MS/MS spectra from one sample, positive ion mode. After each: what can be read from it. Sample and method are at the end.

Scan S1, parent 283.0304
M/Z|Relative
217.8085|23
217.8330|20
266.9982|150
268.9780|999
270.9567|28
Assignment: Reads as inorganic or metal-containing ion. Confidence 0.80. Elutes at 3.2 min.

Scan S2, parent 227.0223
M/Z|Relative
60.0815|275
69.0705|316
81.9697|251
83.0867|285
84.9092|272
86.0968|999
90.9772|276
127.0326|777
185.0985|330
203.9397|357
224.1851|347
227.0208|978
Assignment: Reads as inorganic or metal-containing ion. A better scan would help confirm this. Confidence 0.78. Elutes at 3.3 min.

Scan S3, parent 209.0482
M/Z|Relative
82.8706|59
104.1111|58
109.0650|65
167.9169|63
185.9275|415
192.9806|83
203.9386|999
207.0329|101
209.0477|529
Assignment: Reads as inorganic or metal-containing ion. Confidence 0.80. Elutes at 3.4 min.

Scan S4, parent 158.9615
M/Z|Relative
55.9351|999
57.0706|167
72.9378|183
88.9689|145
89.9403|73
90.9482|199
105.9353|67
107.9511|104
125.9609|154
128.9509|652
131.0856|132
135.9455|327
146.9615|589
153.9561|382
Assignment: Reads as inorganic or metal-containing ion. Confidence 0.80. Elutes at 3.5 min.

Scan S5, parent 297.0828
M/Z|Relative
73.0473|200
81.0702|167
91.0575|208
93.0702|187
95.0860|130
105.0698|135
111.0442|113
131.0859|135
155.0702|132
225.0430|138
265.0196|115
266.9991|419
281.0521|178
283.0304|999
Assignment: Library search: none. Formula: undetermined. Low-mass fragments fit 155.0702 C8H11O3+, 111.0442 C6H7O2+, 105.0698 C8H9+, 95.0860 C7H11+, 93.0702 C7H9+, 81.0702 C6H9+. Elutes at 3.5 min.

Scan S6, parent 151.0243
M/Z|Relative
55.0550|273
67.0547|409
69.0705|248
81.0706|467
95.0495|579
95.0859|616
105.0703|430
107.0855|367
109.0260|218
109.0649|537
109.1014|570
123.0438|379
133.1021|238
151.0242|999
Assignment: Tentative composition C4H7O6+. Possibly formed in the source. Much of the strong signal is not assigned to this ion. Elutes at 3.6 min.

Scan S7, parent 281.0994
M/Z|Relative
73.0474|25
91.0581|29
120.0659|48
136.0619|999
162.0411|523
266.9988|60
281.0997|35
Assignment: Tentatively 3-hydroxy-2-(7H-purin-6-ylcarbamoylamino)butanoic acid, CC(O)C(NC(=O)Nc1ncnc2nc[nH]c12)C(=O)O (C10H12N6O4, [M+H]+). Confidence 0.66. Elutes at 3.6 min.
Chance of each structure for C10H12N6O4 [M+H]+: 3-hydroxy-2-(7H-purin-6-ylcarbamoylamino)butanoic acid, CC(O)C(NC(=O)Nc1ncnc2nc[nH]c12)C(=O)O: 0.66; none of these: 0.34
Peak formulas, by exact mass: 281.0997: C10H13N6O4+ (precursor); 162.0411: C6H4N5O+ (loss of C4H9NO3); 136.0619: C5H6N5+ (loss of C5H7NO4); 120.0659: C4H10NO3+ (loss of C6H3N5O)

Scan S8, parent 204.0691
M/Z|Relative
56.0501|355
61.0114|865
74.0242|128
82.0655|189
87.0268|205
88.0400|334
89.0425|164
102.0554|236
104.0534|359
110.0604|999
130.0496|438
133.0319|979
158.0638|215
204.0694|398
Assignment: Tentative composition C8H14NO3S+. Confidence 0.74. Elutes at 3.6 min.
Peak formulas, by exact mass: 204.0694: C8H14NO3S+ (precursor); 158.0638: C7H12NOS+ (loss of CH2O2); 133.0319: C5H9O2S+ (loss of C3H5NO); 130.0496: C5H8NO3+ (loss of C3H6S); 110.0604: C6H8NO+ (loss of C2H6O2S); 104.0534: C4H10NS+ (loss of C4H4O3); 102.0554: C4H8NO2+ (loss of C4H6OS); 88.0400: C3H6NO2+ (loss of C5H8OS); 87.0268: C4H7S+ (loss of C4H7NO3); 82.0655: C5H8N+ (loss of C3H6O3S); 74.0242: C2H4NO2+ (loss of C6H10OS); 61.0114: C2H5S+ (loss of C6H9NO3); 56.0501: C3H6N+ (loss of C5H8O3S)

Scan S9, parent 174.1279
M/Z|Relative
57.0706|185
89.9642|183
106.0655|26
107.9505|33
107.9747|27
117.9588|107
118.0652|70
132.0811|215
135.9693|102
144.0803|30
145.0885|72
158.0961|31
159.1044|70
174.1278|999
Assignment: Tentatively 2,2,4-Trimethyl-1,2-dihydroquinoline, CC1=CC(C)(C)Nc2ccccc21 (C12H15N, [M+H]+). Confidence 0.64. Elutes at 3.6 min.
Chance of each structure for C12H15N [M+H]+: 2,2,4-Trimethyl-1,2-dihydroquinoline, CC1=CC(C)(C)Nc2ccccc21: 0.64; 3-tert-butyl-1H-indole, CC(C)(C)c1c[nH]c2ccccc12: 0.06; 2-tert-butyl-3H-indole, CC(C)(C)C1=Nc2ccccc2C1: 0.04; none of these: 0.26
Peak formulas, by exact mass: 174.1278: C12H16N+ (precursor); 159.1044: C11H13N+•; 158.0961: C11H12N+ (loss of CH4); 145.0885: C10H11N+•; 144.0803: C10H10N+ (loss of C2H6); 132.0811: C9H10N+ (loss of C3H6); 118.0652: C8H8N+ (loss of C4H8); 106.0655: C7H8N+ (loss of C5H8); 57.0706: C4H9+ (loss of C8H7N)

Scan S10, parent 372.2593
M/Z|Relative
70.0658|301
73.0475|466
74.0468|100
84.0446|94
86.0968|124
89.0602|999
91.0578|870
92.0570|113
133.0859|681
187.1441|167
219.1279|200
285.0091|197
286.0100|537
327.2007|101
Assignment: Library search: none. Formula: undetermined. Low-mass fragments fit 133.0859 C6H13O3+, 89.0602 C4H9O2+, 86.0968 C5H12N+, 84.0446 C4H6NO+, 70.0658 C4H8N+. Elutes at 3.6 min.

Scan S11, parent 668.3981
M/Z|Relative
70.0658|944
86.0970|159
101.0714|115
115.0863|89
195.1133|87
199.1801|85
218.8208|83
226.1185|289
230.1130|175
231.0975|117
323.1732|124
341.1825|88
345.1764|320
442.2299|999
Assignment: Tentative composition C31H54N7O9+. Confidence 0.56. Elutes at 3.7 min.
Peak formulas, by exact mass: 442.2299: C19H32N5O7+; 345.1764: C12H23N7O5+•; 341.1825: C15H25N4O5+; 323.1732: C17H25NO5+•; 231.0975: C9H15N2O5+; 230.1130: C7H14N6O3+•; 226.1185: C10H16N3O3+; 199.1801: C11H23N2O+; 195.1133: C10H15N2O2+; 115.0863: C5H11N2O+; 101.0714: C4H9N2O+; 86.0970: C5H12N+; 70.0658: C4H8N+

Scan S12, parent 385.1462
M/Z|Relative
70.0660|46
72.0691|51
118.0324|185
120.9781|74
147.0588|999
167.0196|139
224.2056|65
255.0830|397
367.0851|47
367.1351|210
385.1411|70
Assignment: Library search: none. Ranked ion formulas (unconfirmed): C16H26N4O3PS+ (score 0.11, explains 62%). Elutes at 3.8 min.

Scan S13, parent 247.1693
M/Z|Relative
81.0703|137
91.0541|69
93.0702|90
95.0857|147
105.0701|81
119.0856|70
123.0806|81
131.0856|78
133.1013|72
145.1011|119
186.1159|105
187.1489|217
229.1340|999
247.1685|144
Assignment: Composition C16H23O2+; not identified further. Much of the strong signal is not assigned to this ion. Elutes at 3.8 min.

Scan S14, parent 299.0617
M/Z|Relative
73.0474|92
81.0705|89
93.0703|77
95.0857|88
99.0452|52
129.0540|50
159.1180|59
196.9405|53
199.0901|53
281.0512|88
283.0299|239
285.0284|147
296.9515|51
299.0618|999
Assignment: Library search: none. Formula: undetermined. Precursor loses H2O to 281.0512. Low-mass fragments fit 95.0857 C7H11+, 93.0703 C7H9+, 81.0705 C6H9+. Elutes at 3.8 min.

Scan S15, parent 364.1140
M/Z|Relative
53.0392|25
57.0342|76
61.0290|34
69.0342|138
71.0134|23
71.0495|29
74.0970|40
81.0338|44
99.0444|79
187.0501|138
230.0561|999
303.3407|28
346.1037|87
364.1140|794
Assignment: [M+H]+ of C16H17N3O7, probably 8-Hydroxy-5-deazaflavin, O=c1ccc2cc3c(=O)[nH]c(=O)[nH]c3n(CC(O)C(O)C(O)CO)c-2c1. Confidence 0.77. Elutes at 3.8 min.
Chance of each structure for C16H17N3O7 [M+H]+: 8-Hydroxy-5-deazaflavin, O=c1ccc2cc3c(=O)[nH]c(=O)[nH]c3n(CC(O)C(O)C(O)CO)c-2c1: 0.77; none of these: 0.23
Peak formulas, by exact mass: 364.1140: C16H18N3O7+ (precursor); 346.1037: C16H16N3O6+ (loss of H2O); 230.0561: C11H8N3O3+ (*n1c2cc(=O)ccc-2cc2c(=O)[nH]c(=O)[nH]c21); 187.0501: C10H7N2O2+ (loss of C6H11NO5); 99.0444: C5H7O2+; 81.0338: C5H5O+; 74.0970: C4H12N+; 69.0342: C4H5O+; 57.0342: C3H5O+

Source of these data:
Source: Nostoc sp. PCC 7120
Mass spectrometer: Q Exactive HF
Study design: A panel of cyanobacterial strains was grown and sampled as culture supernatant (solid-phase extracted) and as cell pellet extract for non-targeted LC-MS/MS metabolomics. The study supports a native metabolomics screen for chymotrypsin-binding protease inhibitors. Blanks, a medium control and a QC are included.
Method: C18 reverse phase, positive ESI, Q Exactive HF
Material: culture supernatant (SPE)
Extract: solid-phase extraction of supernatant
Data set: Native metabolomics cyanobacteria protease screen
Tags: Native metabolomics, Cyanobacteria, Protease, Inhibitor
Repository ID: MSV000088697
